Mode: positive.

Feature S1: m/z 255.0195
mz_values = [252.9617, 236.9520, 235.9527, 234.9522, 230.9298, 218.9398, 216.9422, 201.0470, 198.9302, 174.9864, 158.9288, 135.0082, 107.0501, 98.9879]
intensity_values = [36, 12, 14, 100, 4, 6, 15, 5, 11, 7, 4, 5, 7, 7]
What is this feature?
Reads as inorganic or metal-containing ion. Estimated probability 0.80. Eluted at 113 s.

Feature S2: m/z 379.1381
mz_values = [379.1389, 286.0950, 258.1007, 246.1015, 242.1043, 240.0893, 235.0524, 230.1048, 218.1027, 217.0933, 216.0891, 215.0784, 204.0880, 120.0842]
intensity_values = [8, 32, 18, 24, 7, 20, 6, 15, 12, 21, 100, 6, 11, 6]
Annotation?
Ion C15H19N6O6+, likely [M+H]+ of C15H18N6O6; structure open. Estimated probability 0.88. Eluted at 131 s.
Ranked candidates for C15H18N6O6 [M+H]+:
0.22 COC(=O)NC(C(=O)O)C(O)Cc1c(C)nc2n(C)c3nc[nH]c3c(=O)n12 (in silico)
0.78 other
Peaks:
215.0784 = C7H11N4O4+
246.1015 = C11H12N5O2+
286.0950 = C13H12N5O3+
379.1389 = precursor

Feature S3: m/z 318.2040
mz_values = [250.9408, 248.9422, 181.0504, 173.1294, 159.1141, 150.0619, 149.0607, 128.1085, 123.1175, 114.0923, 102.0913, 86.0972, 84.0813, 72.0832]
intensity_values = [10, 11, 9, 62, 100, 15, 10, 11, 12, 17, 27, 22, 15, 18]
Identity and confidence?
Tentative formulas, best first: C14H28N3O5+ (71% of fragment height). By mass alone: 128.1085 C7H14NO+, 123.1175 C9H15+, 86.0972 C5H12N+, 84.0813 C5H10N+. Often a marker: 86.0972 (leucine or isoleucine immonium); isomers are possible. Eluted at 144 s.

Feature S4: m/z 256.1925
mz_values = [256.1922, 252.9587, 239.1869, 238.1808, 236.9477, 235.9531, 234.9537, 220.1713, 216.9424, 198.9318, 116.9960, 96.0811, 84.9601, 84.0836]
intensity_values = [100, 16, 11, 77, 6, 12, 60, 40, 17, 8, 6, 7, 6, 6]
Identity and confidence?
Ion formula C14H26NO3+; adduct and structure open. A better scan would help confirm this. Eluted at 144 s.

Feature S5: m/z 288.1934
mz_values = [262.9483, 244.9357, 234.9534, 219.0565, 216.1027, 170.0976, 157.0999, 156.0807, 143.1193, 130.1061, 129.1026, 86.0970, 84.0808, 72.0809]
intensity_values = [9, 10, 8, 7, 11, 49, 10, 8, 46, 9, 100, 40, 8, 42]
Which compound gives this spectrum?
Ion C13H26N3O4+, likely [M+H]+ of C13H25N3O4; structure open. Estimated probability 0.89. Eluted at 145 s.
Peaks:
72.0809 = C4H10N+
84.0808 = C5H10N+
86.0970 = C5H12N+
129.1026 = C6H13N2O+
143.1193 = C7H15N2O+
156.0807 = C11H10N+
170.0976 = C12H12N+

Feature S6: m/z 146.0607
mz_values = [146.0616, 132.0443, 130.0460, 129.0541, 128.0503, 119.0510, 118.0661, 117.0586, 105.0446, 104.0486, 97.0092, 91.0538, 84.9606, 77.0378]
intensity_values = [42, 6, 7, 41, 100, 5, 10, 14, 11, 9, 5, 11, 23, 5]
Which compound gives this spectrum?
Ion formula probably C9H8NO+. Possibly formed in the source. Estimated probability 0.79. Eluted at 153 s.
Peaks:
91.0538 = C7H7+
117.0586 = C8H7N+•
118.0661 = C8H8N+
119.0510 = C8H7O+
128.0503 = C9H6N+
132.0443 = C8H6NO+
146.0616 = precursor

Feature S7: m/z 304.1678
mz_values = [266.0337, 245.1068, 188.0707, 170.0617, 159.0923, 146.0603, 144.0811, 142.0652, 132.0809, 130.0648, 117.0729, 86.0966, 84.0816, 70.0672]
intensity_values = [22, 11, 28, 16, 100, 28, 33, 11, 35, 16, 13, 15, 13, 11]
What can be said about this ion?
Tentatively tryptophylvaline, CC(C)C(NC(=O)C(N)Cc1c[nH]c2ccccc12)C(=O)O or a related isomer (C16H21N3O3, [M+H]+). Likely class: Carboxylic acids and derivatives. Estimated probability 0.69. Eluted at 154 s.
Ranked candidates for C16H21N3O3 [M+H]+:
0.69 tryptophylvaline, CC(C)C(NC(=O)C(N)Cc1c[nH]c2ccccc12)C(=O)O
0.31 other
Peaks:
84.0816 = C5H10N+
86.0966 = C5H12N+
130.0648 = C9H8N+
132.0809 = C9H10N+
142.0652 = C10H8N+
144.0811 = C10H10N+
146.0603 = C9H8NO+
159.0923 = C10H11N2+
170.0617 = C11H8NO+
188.0707 = C11H10NO2+
245.1068 = C14H15NO3+•

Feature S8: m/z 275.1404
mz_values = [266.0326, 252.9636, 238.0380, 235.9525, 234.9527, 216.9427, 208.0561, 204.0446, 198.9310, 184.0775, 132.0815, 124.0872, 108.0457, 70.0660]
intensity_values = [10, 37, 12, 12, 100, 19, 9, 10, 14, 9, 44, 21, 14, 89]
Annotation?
Ion formula probably C15H19N2O3+. A better scan would help confirm this. Much of the strong signal is not assigned to this ion. Eluted at 155 s.

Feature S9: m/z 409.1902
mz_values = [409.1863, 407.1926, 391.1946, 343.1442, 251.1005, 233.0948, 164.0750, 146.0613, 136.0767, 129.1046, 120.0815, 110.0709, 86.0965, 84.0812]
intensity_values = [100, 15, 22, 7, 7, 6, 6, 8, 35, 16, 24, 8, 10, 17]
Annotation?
By mass alone: 120.0815 C8H10N+, 86.0965 C5H12N+, 84.0812 C5H10N+. Often a marker: 120.0815 (phenylalanine immonium), 86.0965 (leucine or isoleucine immonium), 84.0812 (lysine or pipecolate immonium); isomers are possible. Eluted at 162 s.

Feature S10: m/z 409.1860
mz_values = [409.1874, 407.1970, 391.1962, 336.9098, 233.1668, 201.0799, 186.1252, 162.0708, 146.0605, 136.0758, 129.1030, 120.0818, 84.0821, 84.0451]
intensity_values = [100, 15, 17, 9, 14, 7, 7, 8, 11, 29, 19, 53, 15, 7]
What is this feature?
By mass alone: 120.0818 C8H10N+, 84.0821 C5H10N+, 84.0451 C4H6NO+. Often a marker: 120.0818 (phenylalanine immonium), 84.0821 (lysine or pipecolate immonium); isomers are possible. Eluted at 164 s.

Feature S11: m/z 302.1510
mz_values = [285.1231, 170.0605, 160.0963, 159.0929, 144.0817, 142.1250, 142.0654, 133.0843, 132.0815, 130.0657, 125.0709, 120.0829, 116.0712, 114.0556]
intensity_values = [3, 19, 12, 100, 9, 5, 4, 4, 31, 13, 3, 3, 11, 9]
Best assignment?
[M+H]+ of C16H19N3O3; probably trp-pro, NC(Cc1c[nH]c2ccccc12)C(=O)N1CCCC1C(=O)O or a near isomer. Likely class: Carboxylic acids and derivatives. Estimated probability 0.83. Eluted at 166 s.
Ranked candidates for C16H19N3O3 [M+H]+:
0.83 trp-pro, NC(Cc1c[nH]c2ccccc12)C(=O)N1CCCC1C(=O)O
0.17 other
Peaks:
114.0556 = C5H8NO2+
116.0712 = C5H10NO2+
130.0657 = C9H8N+
132.0815 = C9H10N+
142.0654 = C10H8N+
144.0817 = C10H10N+
159.0929 = C10H11N2+
170.0605 = C11H8NO+

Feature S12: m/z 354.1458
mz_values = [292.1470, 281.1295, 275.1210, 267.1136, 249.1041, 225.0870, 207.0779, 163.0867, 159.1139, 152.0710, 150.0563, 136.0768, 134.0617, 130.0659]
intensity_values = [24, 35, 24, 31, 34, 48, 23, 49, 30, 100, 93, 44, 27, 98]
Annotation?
Ion C19H20N3O4+, likely [M+H]+ of C19H19N3O4; structure open. Estimated probability 0.85. Eluted at 167 s.
Ranked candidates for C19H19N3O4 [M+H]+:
0.46 Cc1ncc(CO)c(C2NC(C(=O)O)Cc3c2[nH]c2ccccc32)c1O
0.09 Cc1ncc(CO)c(C=NC(Cc2c[nH]c3ccccc23)C(=O)O)c1O
0.03 O=C(O)C1=CC(=CC=NC(Cc2c[nH]c3ccccc23)C(=O)O)CCN1
0.42 other
Peaks:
130.0659 = C9H8N+
134.0617 = C8H8NO+
136.0768 = C8H10NO+
150.0563 = C8H8NO2+
152.0710 = C8H10NO2+
163.0867 = C9H11N2O+
207.0779 = C10H11N2O3+
225.0870 = C10H13N2O4+
249.1041 = C16H13N2O+
267.1136 = C16H15N2O2+
275.1210 = C18H15N2O+
281.1295 = C17H17N2O2+
292.1470 = C18H18N3O+

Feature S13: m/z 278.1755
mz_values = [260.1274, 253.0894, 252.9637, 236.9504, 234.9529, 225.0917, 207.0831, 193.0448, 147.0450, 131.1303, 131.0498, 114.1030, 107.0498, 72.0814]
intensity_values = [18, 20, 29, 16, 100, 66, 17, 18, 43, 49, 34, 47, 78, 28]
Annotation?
By mass alone: 131.1303 C5H15N4+, 72.0814 C4H10N+. Eluted at 169 s.

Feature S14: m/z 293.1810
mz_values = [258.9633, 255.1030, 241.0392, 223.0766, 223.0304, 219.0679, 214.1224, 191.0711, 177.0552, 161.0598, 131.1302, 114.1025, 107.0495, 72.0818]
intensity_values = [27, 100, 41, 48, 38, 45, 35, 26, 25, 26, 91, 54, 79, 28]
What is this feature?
By mass alone: 131.1302 C5H15N4+, 114.1025 C5H12N3+, 72.0818 C4H10N+. Eluted at 170 s.

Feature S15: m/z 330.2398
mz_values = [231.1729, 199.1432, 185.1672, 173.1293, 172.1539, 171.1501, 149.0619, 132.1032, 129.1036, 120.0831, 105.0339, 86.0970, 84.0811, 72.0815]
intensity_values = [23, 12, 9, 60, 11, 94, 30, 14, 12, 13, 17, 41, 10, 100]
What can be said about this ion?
Ion C16H32N3O4+, likely [M+H]+ of C16H31N3O4; structure open. A better scan would help confirm this. Estimated probability 0.90. Eluted at 171 s.
Ranked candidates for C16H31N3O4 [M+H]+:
0.06 Val-Val-Ile, CCC(C)C(NC(=O)C(NC(=O)C(N)C(C)C)C(C)C)C(=O)O
0.04 Val-Val-Leu, CC(C)CC(NC(=O)C(NC(=O)C(N)C(C)C)C(C)C)C(=O)O
0.90 other
Peaks:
72.0815 = C4H10N+
84.0811 = C5H10N+
86.0970 = C5H12N+
105.0339 = C7H5O+
129.1036 = C6H13N2O+
132.1032 = C6H14NO2+
149.0619 = C9H9O2+
171.1501 = C9H19N2O+
173.1293 = C8H17N2O2+
185.1672 = C10H21N2O+
231.1729 = C11H23N2O3+

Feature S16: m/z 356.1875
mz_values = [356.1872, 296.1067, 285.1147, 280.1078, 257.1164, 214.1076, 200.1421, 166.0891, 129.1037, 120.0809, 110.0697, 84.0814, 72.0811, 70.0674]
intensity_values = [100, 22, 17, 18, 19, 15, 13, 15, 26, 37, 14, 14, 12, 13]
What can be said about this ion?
Ion formula probably C21H26NO4+. Eluted at 172 s.

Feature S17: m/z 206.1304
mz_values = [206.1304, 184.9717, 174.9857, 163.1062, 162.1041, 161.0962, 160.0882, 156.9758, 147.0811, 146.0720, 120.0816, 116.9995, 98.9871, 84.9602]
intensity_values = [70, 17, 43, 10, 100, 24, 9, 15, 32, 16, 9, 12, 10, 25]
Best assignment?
Tentatively 2-(2-amino-5,6-dimethylbenzimidazol-1-yl)ethanol, Cc1cc2nc(N)n(CCO)c2cc1C (C11H15N3O, [M+H]+). Likely class: Benzimidazoles. A better scan would help confirm this. Estimated probability 0.62. Eluted at 174 s.
Ranked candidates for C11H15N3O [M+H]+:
0.62 2-(2-amino-5,6-dimethylbenzimidazol-1-yl)ethanol, Cc1cc2nc(N)n(CCO)c2cc1C
0.38 other
Peaks:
120.0816 = C8H10N+
146.0720 = C8H8N3+
147.0811 = C10H11O+
160.0882 = C9H10N3+
162.1041 = C9H12N3+
206.1304 = precursor

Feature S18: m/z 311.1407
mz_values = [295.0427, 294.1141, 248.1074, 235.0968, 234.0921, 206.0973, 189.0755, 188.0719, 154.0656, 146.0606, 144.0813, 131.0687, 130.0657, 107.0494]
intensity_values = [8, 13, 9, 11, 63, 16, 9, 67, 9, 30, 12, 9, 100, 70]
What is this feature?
Tentatively O=C(O)C(Cc1c[nH]c2ccccc12)NCc1ccc(O)cc1 or a related isomer (C18H18N2O3, [M+H]+). Estimated probability 0.51. Eluted at 176 s.
Ranked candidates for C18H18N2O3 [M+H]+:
0.28 O=C(O)C(Cc1c[nH]c2ccccc12)NCc1ccc(O)cc1
0.04 O=C(O)C(Cc1c[nH]c2ccccc12)NCc1ccccc1O
0.68 other
Peaks:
107.0494 = C7H7O+
130.0657 = C9H8N+
144.0813 = C10H10N+
146.0606 = C9H8NO+
154.0656 = C11H8N+
188.0719 = C11H10NO2+
206.0973 = C15H12N+
234.0921 = C16H12NO+
248.1074 = C17H14NO+
294.1141 = C18H16NO3+

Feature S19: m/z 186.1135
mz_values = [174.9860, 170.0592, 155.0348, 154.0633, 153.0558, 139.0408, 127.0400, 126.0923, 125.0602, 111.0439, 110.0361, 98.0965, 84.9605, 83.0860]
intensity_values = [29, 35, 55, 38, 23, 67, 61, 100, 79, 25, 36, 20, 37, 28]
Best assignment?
Ion C9H16NO3+, likely [M+H]+ of C9H15NO3; structure open. Estimated probability 0.82. Eluted at 177 s.
Peaks:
83.0860 = C6H11+
98.0965 = C6H12N+
110.0361 = C6H6O2+•
111.0439 = C6H7O2+
125.0602 = C7H9O2+
126.0923 = C7H12NO+
127.0400 = C6H7O3+
154.0633 = C8H10O3+•

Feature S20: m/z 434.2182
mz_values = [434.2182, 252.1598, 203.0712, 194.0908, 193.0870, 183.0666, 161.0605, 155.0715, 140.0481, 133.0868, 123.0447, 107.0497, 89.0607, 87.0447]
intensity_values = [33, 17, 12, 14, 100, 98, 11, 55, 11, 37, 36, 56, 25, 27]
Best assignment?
By mass alone: 89.0607 C4H9O2+, 87.0447 C4H7O2+. Often a marker: 89.0607 (polyethylene glycol unit); isomers are possible. Eluted at 177 s.

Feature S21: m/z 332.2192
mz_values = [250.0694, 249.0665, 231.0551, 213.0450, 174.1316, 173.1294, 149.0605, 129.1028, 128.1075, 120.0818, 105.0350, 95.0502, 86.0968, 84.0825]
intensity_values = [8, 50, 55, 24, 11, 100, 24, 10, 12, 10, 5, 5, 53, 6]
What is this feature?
Ion C15H30N3O5+, likely [M+H]+ of C15H29N3O5; structure open. Estimated probability 0.73. Eluted at 179 s.
Ranked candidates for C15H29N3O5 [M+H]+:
0.20 Ser-Ile-Ile, CCC(C)C(NC(=O)C(NC(=O)C(N)CO)C(C)CC)C(=O)O
0.15 Ser-Leu-Leu, CC(C)CC(NC(=O)C(CC(C)C)NC(=O)C(N)CO)C(=O)O
0.09 Ser-Ile-Leu, CCC(C)C(NC(=O)C(N)CO)C(=O)NC(CC(C)C)C(=O)O
0.07 Ser-Leu-Ile, CCC(C)C(NC(=O)C(CC(C)C)NC(=O)C(N)CO)C(=O)O
0.05 Thr-Val-Ile, CCC(C)C(NC(=O)C(NC(=O)C(N)C(C)O)C(C)C)C(=O)O
0.44 other
Peaks:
84.0825 = C5H10N+
86.0968 = C5H12N+
95.0502 = C6H7O+
105.0350 = C7H5O+
120.0818 = C8H10N+
128.1075 = C7H14NO+
129.1028 = C6H13N2O+
149.0605 = C9H9O2+
173.1294 = C8H17N2O2+

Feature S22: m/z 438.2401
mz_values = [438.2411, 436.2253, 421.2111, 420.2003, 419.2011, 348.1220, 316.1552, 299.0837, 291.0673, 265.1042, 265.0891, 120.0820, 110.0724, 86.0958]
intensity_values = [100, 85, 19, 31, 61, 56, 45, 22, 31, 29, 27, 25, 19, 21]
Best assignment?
By mass alone: 120.0820 C8H10N+, 86.0958 C5H12N+. Often a marker: 120.0820 (phenylalanine immonium), 86.0958 (leucine or isoleucine immonium); isomers are possible. Eluted at 180 s.

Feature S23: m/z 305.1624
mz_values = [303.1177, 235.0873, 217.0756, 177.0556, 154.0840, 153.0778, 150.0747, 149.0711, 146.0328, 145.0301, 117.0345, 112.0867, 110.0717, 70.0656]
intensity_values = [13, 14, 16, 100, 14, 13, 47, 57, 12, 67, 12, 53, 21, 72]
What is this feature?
Ion formula probably C15H21N4O3+. Estimated probability 0.80. Eluted at 181 s.
Peaks:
70.0656 = C4H8N+
110.0717 = C5H8N3+
112.0867 = C5H10N3+
117.0345 = C8H5O+
145.0301 = C9H5O2+
149.0711 = C8H9N2O+
153.0778 = C6H9N4O+
177.0556 = C10H9O3+
217.0756 = C12H11NO3+•

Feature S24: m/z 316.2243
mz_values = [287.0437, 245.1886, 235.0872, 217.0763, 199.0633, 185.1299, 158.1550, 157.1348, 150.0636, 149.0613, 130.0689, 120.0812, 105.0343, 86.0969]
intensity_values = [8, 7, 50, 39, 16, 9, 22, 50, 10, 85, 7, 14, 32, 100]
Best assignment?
Ion C15H30N3O4+, likely [M+H]+ of C15H29N3O4; structure open. Estimated probability 0.89. Eluted at 183 s.
Ranked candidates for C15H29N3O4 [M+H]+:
0.12 Ala-Leu-Leu, CC(C)CC(NC(=O)C(CC(C)C)NC(=O)C(C)N)C(=O)O
0.05 Ala-Leu-Ile, CCC(C)C(NC(=O)C(CC(C)C)NC(=O)C(C)N)C(=O)O
0.04 Ala-Ile-Ile, CCC(C)C(NC(=O)C(NC(=O)C(C)N)C(C)CC)C(=O)O
0.04 Ala-Ile-Leu, CCC(C)C(NC(=O)C(C)N)C(=O)NC(CC(C)C)C(=O)O
0.75 other
Peaks:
86.0969 = C5H12N+
105.0343 = C7H5O+
120.0812 = C8H10N+
149.0613 = C9H9O2+
157.1348 = C8H17N2O+
158.1550 = C9H20NO+
185.1299 = C9H17N2O2+
245.1886 = C12H25N2O3+

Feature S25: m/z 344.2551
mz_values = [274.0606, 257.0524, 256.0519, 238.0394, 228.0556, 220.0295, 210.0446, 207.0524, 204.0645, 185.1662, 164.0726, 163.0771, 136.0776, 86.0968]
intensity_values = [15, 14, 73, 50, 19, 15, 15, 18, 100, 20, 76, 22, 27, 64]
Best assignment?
Ion formula C17H34N3O4+; adduct and structure open. A better scan would help confirm this. Much of the strong signal is not assigned to this ion. Eluted at 188 s.

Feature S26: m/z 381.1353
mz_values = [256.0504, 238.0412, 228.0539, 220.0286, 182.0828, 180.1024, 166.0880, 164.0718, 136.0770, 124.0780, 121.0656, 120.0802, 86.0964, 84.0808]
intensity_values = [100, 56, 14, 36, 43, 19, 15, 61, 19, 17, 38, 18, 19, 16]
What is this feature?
By mass alone: 86.0964 C5H12N+, 84.0808 C5H10N+. Often a marker: 86.0964 (leucine or isoleucine immonium), 84.0808 (lysine or pipecolate immonium); isomers are possible. Eluted at 190 s.

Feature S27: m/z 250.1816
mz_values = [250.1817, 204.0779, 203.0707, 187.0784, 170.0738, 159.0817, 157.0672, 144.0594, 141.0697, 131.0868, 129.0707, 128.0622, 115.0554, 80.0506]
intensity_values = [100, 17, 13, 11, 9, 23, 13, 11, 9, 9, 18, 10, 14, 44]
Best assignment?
Ion formula C15H24NO2+; adduct and structure open. Eluted at 196 s.

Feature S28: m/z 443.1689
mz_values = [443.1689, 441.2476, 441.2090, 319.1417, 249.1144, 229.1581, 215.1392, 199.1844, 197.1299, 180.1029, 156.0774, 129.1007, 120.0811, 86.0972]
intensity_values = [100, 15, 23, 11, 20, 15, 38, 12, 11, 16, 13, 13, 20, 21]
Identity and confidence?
By mass alone: 86.0972 C5H12N+. Often a marker: 86.0972 (leucine or isoleucine immonium); isomers are possible. Eluted at 196 s.

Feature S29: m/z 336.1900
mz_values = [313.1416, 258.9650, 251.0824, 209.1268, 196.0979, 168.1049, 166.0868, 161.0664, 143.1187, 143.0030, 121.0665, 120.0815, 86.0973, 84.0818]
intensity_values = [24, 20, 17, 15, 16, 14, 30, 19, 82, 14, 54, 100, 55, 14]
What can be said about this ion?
By mass alone: 121.0665 C8H9O+, 120.0815 C8H10N+, 86.0973 C5H12N+, 84.0818 C5H10N+. Often a marker: 120.0815 (phenylalanine immonium), 86.0973 (leucine or isoleucine immonium); isomers are possible. Eluted at 199 s.

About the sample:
Species: Homo sapiens
MS platform: impact
Sample: method: C18 RP-UHPLC, positive mode, Bruker Maxis Impact; material: Stool
Data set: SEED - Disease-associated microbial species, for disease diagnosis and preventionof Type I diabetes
